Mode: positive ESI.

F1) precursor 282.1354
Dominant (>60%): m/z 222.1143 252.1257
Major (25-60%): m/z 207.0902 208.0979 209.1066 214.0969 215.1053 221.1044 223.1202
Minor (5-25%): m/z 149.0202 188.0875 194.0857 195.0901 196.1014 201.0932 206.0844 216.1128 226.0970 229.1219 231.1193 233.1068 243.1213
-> Losses from the precursor: CH2O to 252.1257, C2H4O2 to 222.1143. Formula: undetermined. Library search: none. Observed at 11.5 min.

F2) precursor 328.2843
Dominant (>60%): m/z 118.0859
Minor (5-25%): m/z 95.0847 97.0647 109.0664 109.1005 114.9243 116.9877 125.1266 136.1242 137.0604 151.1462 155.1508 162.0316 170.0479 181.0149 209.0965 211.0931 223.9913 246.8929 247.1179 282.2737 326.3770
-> [M+H]+ of C19H37NO3; a weak lead is Val-C14:0, CCCCCCCCCCCCCC(=O)NC(C(=O)O)C(C)C or something close to it. Class: Carboxylic acids and derivatives. Observed at 10.7 min.
Peak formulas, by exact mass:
- 95.0847 C7H11+
- 97.0647 C6H9O+
- 109.1005 C8H13+
- 118.0859 C5H12NO2+
- 137.0604 C8H9O2+
Ranked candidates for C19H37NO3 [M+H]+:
- Val-C14:0, CCCCCCCCCCCCCC(=O)NC(C(=O)O)C(C)C: 0.15
- not listed: 0.85

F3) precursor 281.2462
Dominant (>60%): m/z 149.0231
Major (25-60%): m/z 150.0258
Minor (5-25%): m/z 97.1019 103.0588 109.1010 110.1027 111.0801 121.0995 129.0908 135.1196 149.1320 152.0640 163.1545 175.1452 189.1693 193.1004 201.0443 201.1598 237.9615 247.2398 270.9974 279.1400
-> Ion formula C18H33O2+; adduct and structure open. This scan alone may not settle the call. Some main peaks are unassigned, so the spectrum may be mixed. Observed at 10.6 min.

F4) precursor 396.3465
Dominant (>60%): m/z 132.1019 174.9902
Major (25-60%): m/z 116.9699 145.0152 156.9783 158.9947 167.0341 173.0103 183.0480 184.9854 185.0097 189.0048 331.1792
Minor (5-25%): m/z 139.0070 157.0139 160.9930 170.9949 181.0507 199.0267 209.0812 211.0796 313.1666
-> Best ion formula, uncertain: C24H46NO3+. This scan alone may not settle the call. Some main peaks are unassigned, so the spectrum may be mixed. Observed at 12.4 min.

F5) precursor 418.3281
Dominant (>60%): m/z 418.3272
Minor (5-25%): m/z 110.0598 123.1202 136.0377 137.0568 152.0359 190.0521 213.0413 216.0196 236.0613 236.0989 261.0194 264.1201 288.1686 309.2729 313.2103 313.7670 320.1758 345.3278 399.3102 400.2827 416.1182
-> Ion formula C24H45NNaO3+; adduct and structure open. This ion alone may not settle the call. Observed at 12.5 min.

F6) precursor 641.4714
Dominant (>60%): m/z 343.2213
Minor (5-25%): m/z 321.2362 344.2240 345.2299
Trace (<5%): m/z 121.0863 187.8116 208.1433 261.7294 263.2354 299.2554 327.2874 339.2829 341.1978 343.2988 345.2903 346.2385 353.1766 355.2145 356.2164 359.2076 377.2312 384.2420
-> Best ion formula, uncertain: C38H66NaO6+. Observed at 10.7 min.
Peak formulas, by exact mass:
- 343.2213 C20H32NaO3+

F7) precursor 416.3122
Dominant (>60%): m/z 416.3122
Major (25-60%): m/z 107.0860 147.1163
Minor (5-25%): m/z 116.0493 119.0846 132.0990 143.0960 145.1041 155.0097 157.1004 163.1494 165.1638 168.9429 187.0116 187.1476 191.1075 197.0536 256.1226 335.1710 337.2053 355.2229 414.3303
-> Best ion formula, uncertain: C26H42NO3+. This scan alone may not settle the call. Some main peaks are unassigned, so the spectrum may be mixed. Observed at 11.8 min.

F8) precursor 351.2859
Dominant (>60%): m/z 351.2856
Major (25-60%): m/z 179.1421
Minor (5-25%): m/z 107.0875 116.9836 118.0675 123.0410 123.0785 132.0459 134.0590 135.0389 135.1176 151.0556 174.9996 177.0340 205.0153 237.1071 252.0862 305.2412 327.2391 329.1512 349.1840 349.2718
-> Best ion formula, uncertain: C20H40NaO3+. This ion alone may not settle the call. Observed at 12.3 min.

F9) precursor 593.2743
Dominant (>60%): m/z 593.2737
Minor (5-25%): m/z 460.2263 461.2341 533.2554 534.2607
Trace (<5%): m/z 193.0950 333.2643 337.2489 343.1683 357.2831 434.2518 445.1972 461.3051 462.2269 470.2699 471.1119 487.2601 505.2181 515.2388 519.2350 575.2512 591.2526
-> Best ion formula, uncertain: C32H42NaO9+. This scan alone may not settle the call. Observed at 12.2 min.
Peak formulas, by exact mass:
- 337.2489 C22H34NaO+
- 445.1972 C26H30NaO5+
- 460.2263 C29H32O5+•
- 461.2341 C29H33O5+
- 462.2269 C25H34O8+•
- 533.2554 C32H37O7+ loss of H5NaO2
- 593.2737 C32H42NaO9+ precursor

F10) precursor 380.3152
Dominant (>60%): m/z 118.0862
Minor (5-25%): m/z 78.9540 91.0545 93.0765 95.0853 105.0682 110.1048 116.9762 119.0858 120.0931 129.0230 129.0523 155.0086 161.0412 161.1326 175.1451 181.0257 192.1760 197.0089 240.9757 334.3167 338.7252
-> A weak lead: FA 18:2 amide of valine, C23H41NO3, [M+H]+. Some main peaks are unassigned, so the spectrum may be mixed. Observed at 11.4 min.

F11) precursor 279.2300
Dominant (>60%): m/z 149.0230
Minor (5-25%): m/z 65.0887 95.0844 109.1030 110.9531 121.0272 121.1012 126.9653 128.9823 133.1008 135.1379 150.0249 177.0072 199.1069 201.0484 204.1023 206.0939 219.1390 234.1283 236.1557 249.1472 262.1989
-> Ion formula C18H31O2+; adduct and structure open. This scan alone may not settle the call. Some main peaks are unassigned, so the spectrum may be mixed. Observed at 11.1 min.

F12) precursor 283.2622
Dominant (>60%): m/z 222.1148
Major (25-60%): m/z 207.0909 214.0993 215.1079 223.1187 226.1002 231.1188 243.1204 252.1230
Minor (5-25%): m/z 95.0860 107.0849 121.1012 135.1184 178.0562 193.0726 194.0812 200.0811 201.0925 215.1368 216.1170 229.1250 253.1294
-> Best ion formula, uncertain: C18H35O2+. This scan alone may not settle the call. Some main peaks are unassigned, so the spectrum may be mixed. Observed at 11.5 min.

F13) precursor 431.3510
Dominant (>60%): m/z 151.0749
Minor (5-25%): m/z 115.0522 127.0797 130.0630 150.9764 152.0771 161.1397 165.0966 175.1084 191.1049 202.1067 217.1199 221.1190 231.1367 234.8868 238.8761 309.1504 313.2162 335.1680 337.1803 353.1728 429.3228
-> Best ion formula, uncertain: C28H47O3+. Observed at 10.8 min.
Peak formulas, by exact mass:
- 151.0749 C9H11O2+
- 231.1367 C15H19O2+

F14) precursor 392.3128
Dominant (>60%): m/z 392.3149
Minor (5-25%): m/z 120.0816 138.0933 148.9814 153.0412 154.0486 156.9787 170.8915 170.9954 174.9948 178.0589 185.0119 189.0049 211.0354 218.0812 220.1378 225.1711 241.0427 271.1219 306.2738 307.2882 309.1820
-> Ion formula C22H43NNaO3+; adduct and structure open. This ion alone may not settle the call. Observed at 12.3 min.

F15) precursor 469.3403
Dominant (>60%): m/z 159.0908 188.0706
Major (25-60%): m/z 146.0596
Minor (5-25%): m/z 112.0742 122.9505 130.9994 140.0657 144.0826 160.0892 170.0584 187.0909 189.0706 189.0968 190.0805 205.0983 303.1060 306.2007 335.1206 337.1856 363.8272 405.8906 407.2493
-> Likely the lipid FA 18:1 amide of tryptophan (C29H44N2O3, [M+H]+). Observed at 12.1 min.
Peak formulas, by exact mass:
- 146.0596 C9H8NO+
- 159.0908 C10H11N2+
- 188.0706 C11H10NO2+
- 189.0706 C15H9+
- 205.0983 C11H13N2O2+

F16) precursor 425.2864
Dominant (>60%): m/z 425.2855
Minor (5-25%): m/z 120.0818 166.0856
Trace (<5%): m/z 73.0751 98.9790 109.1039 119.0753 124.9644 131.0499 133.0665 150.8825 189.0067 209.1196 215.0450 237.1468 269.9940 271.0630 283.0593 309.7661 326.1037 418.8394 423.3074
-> Low-mass fragments fit 73.0751 C3H9N2+. Formula: undetermined. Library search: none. Observed at 11.9 min.

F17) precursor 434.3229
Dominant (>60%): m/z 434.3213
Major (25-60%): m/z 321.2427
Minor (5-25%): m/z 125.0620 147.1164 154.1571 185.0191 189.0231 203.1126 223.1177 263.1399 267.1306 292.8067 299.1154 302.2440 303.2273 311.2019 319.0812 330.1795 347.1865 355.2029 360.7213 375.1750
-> Low-mass fragments fit 147.1164 C11H15+. Formula: undetermined. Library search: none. Observed at 10.8 min.

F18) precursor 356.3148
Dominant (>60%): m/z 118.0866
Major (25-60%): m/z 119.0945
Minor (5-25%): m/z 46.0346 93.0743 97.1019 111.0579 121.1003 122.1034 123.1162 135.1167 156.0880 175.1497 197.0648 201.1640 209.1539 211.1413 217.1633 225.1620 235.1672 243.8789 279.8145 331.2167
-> Best ion formula, uncertain: C21H42NO3+. Observed at 11.9 min.
Peak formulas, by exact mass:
- 97.1019 C7H13+
- 118.0866 C5H12NO2+
- 121.1003 C9H13+
- 123.1162 C9H15+
- 135.1167 C10H15+

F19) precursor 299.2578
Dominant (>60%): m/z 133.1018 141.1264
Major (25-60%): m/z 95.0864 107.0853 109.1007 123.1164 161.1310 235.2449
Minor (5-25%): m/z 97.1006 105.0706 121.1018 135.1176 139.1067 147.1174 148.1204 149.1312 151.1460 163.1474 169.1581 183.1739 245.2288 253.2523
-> Best ion formula, uncertain: C18H35O3+. Observed at 10.6 min.
Peak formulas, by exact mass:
- 95.0864 C7H11+
- 97.1006 C7H13+
- 105.0706 C8H9+
- 107.0853 C8H11+
- 109.1007 C8H13+
- 121.1018 C9H13+
- 123.1164 C9H15+
- 133.1018 C10H13+
- 135.1176 C10H15+
- 141.1264 C9H17O+
- 147.1174 C11H15+
- 149.1312 C11H17+
- 161.1310 C12H17+
- 163.1474 C12H19+
- 169.1581 C11H21O+
- 183.1739 C12H23O+
- 253.2523 C17H33O+ loss of CH2O2

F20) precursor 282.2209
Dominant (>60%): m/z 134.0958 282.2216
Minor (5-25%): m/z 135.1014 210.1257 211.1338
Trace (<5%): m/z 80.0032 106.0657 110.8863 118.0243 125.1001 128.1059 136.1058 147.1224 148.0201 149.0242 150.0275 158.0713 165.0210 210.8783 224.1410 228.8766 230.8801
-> [M+H]+ of C20H27N; a weak lead is DBDPA, CC(C)(C)c1ccc(Nc2ccc(C(C)(C)C)cc2)cc1 or something close to it. This scan alone may not settle the call. Observed at 12.2 min.
Peak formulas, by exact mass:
- 106.0657 C7H8N+
- 134.0958 C9H12N+
- 211.1338 C15H17N+•
- 282.2216 C20H28N+ precursor
Ranked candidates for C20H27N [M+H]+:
- DBDPA, CC(C)(C)c1ccc(Nc2ccc(C(C)(C)C)cc2)cc1: 0.46
- N-phenyl-4-(2,4,4-trimethylpentan-2-yl)aniline, CC(C)(C)CC(C)(C)c1ccc(Nc2ccccc2)cc1: 0.14
- not listed: 0.40

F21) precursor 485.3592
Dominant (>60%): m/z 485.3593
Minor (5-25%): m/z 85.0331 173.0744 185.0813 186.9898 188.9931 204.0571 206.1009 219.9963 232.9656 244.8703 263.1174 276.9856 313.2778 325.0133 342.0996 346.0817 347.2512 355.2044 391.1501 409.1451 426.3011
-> Ion formula C29H50NaO4+; adduct and structure open. This ion alone may not settle the call. Some main peaks are unassigned, so the spectrum may be mixed. Observed at 12.1 min.

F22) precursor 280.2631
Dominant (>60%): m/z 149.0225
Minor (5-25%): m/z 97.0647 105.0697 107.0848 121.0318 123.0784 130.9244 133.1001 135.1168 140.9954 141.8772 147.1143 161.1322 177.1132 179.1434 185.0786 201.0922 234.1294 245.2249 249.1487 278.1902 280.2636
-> Best ion formula, uncertain: C18H34NO+. Some main peaks are unassigned, so the spectrum may be mixed. Observed at 10.8 min.

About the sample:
Listed for the study as a whole: Homo sapiens, Rattus norvegicus
Instrument: maXis
Preparation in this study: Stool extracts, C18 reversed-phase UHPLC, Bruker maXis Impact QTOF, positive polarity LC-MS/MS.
Material: stool
Method: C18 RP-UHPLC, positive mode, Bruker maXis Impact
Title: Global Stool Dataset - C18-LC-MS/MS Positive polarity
